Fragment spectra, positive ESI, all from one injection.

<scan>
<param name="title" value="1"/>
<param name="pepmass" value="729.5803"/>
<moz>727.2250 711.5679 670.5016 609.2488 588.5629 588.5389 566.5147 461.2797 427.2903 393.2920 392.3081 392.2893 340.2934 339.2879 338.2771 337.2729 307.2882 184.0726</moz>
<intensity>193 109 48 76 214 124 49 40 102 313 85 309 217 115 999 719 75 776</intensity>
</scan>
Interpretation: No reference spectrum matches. No formula scored well. Precursor loses H2O to 711.5679, C2H8NO4P to 588.5629. tR 7.4 min.

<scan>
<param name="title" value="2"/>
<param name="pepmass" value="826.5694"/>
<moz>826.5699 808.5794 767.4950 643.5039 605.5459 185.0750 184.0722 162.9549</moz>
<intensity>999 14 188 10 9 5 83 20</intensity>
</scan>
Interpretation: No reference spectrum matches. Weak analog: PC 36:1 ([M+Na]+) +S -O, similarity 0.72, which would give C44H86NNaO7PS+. No formula scored well. Precursor loses C3H9N to 767.4950. tR 7.5 min.

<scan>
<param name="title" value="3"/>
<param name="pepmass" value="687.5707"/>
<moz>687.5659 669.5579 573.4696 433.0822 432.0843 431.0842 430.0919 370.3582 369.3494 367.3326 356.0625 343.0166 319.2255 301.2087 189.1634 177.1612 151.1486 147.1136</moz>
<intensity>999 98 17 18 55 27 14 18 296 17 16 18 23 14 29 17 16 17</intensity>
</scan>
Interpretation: A weak lead: CE 20:5;O, C47H74O3, [M+H]+. tR 8.0 min.
Annotated peaks: 151.1486 C11H19+ | 189.1634 C14H21+ | 319.2255 C20H31O3+ | 367.3326 C27H43+ | 369.3494 C27H45+ | 669.5579 C47H73O2+ (H2O lost) | 687.5659 precursor

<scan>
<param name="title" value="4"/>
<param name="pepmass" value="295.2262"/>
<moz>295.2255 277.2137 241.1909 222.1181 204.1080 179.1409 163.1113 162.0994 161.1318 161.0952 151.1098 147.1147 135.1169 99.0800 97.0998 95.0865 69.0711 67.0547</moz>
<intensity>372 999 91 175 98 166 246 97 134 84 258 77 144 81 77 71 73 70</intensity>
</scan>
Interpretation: Ion C18H31O3+, likely [M+H]+ of C18H30O3; structure open. Class: Fatty Acyls. A better scan would help confirm this. tR 8.5 min.
Annotated peaks: 67.0547 C5H7+ | 99.0800 C6H11O+ | 135.1169 C10H15+ | 161.0952 C11H13O+ | 161.1318 C12H17+ | 163.1113 C11H15O+ | 277.2137 C18H29O2+ (H2O lost) | 295.2255 precursor

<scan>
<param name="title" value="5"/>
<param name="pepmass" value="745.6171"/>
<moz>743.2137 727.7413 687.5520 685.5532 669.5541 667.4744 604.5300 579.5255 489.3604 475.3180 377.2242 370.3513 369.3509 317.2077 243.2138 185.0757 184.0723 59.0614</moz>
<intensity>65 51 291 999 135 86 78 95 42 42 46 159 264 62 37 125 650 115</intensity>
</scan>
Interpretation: Probably SM 37:1;O2, C42H85N2O6P, as [M+H]+. tR 9.0 min.
Annotated peaks: 184.0723 C5H15NO4P+ | 369.3509 C27H45+ | 475.3180 C25H48O6P+ | 669.5541 C40H78O5P+ (C2H8N2O lost) | 685.5532 C40H78O6P+ (C2H8N2 lost)

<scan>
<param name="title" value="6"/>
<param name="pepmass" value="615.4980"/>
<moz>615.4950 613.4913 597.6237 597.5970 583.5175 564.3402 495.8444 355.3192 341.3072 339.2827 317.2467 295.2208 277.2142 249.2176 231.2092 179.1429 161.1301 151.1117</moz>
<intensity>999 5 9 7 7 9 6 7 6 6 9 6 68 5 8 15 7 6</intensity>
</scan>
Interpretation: Ion formula probably C39H67O5+. tR 9.5 min.
Annotated peaks: 151.1117 C10H15O+ | 179.1429 C12H19O+ | 231.2092 C17H27+ | 277.2142 C18H29O2+ | 317.2467 C21H33O2+ | 355.3192 C22H43O3+ | 615.4950 precursor

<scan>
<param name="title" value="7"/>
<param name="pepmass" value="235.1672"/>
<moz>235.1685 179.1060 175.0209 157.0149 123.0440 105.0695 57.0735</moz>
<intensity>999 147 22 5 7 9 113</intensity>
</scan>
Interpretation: [M+H]+ of C15H22O2; a weak lead is 3,5-Ditert-butyl-4-hydroxybenzaldehyde, CC(C)(C)c1cc(C=O)cc(C(C)(C)C)c1O or something close to it. tR 9.6 min.
Candidates for C15H22O2 [M+H]+, with the chance of each: 3,5-Ditert-butyl-4-hydroxybenzaldehyde, CC(C)(C)c1cc(C=O)cc(C(C)(C)C)c1O: 0.44 | 3,5-Di-tert-butylsalicylaldehyde, CC(C)(C)c1cc(C=O)c(O)c(C(C)(C)C)c1: 0.06 | other: 0.50
Annotated peaks: 105.0695 C8H9+ | 123.0440 C7H7O2+ | 179.1060 C11H15O2+ (C4H8 lost) | 235.1685 precursor

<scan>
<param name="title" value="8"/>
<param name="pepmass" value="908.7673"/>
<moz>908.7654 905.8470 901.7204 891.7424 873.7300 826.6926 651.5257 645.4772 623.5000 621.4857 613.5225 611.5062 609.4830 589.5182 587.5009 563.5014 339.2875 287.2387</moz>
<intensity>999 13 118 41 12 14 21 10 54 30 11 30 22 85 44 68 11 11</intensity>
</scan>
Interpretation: The ion is C58H102NO6+. Class: Glycerolipids. tR 10.1 min.
Annotated peaks: 339.2875 C21H39O3+ | 563.5014 C36H67O4+ | 587.5009 C38H67O4+ | 589.5182 C38H69O4+ | 609.4830 C40H65O4+ | 621.4857 C41H65O4+ | 623.5000 C41H67O4+ | 826.6926 C52H92NO6+ (C6H10 lost) | 873.7300 C58H97O5+ (H2O + NH3 lost) | 891.7424 C58H99O6+ (NH3 lost) | 908.7654 precursor

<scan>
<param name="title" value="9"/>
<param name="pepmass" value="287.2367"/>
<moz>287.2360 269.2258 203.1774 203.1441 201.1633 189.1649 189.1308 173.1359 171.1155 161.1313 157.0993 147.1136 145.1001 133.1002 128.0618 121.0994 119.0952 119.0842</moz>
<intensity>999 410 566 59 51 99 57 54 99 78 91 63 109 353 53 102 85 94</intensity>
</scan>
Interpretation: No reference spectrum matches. No formula scored well. Precursor loses H2O to 269.2258. By mass alone: 161.1313 C12H17+, 145.1001 C11H13+, 133.1002 C10H13+. tR 10.3 min.

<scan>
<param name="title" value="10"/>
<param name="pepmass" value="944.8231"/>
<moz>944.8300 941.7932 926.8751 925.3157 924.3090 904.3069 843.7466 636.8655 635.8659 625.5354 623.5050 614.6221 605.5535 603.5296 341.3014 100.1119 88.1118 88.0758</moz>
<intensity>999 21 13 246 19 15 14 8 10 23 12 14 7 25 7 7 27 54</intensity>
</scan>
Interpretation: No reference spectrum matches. No formula scored well. By mass alone: 88.1118 C5H14N+, 88.0758 C4H10NO+. tR 10.4 min.

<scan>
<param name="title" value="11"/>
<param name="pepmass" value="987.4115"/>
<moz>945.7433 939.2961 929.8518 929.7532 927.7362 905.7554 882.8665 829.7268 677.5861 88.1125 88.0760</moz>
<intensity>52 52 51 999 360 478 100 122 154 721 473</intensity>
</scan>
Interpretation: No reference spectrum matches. No formula scored well. By mass alone: 88.1125 C5H14N+, 88.0760 C4H10NO+. tR 10.5 min.

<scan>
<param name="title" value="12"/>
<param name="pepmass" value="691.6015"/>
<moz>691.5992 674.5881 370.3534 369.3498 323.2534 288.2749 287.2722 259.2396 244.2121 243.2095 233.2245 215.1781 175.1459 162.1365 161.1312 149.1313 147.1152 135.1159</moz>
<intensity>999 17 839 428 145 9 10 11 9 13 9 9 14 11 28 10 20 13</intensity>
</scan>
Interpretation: The ion is C47H79O3+. tR 10.5 min.

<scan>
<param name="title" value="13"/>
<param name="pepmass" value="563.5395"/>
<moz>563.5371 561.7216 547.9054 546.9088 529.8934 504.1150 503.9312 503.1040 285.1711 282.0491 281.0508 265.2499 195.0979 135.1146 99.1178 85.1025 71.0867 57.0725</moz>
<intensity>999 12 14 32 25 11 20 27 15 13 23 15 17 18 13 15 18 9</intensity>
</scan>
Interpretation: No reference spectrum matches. No formula scored well. tR 11.2 min.

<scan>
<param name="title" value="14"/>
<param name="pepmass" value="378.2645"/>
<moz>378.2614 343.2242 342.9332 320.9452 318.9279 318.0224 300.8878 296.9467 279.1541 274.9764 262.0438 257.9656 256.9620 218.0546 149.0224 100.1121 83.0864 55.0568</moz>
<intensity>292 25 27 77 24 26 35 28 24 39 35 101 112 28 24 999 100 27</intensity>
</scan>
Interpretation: Ion C22H36NO4+, likely [M+H]+ of C22H35NO4; structure open. Class: Benzene and substituted derivatives. tR 12.0 min.
Candidates for C22H35NO4 [M+H]+, with the chance of each: CCCCCCCCOC(=O)c1ccccc1C(=O)OCCN(CC)CC: 0.16 | other: 0.84
Annotated peaks: 100.1121 C6H14N+ | 378.2614 precursor

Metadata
Sample origin: Ovis aries
Study design: Pregnant sheep were exposed to three doses of bisphenol A (BPA) during gestation, and plasma lipid profiles were compared with untreated controls. The aim is to test whether gestational BPA exposure alters circulating free fatty acids and causes dyslipidemia.
Material: plasma
Dose: medium
Treatment: gestational BPA
Study: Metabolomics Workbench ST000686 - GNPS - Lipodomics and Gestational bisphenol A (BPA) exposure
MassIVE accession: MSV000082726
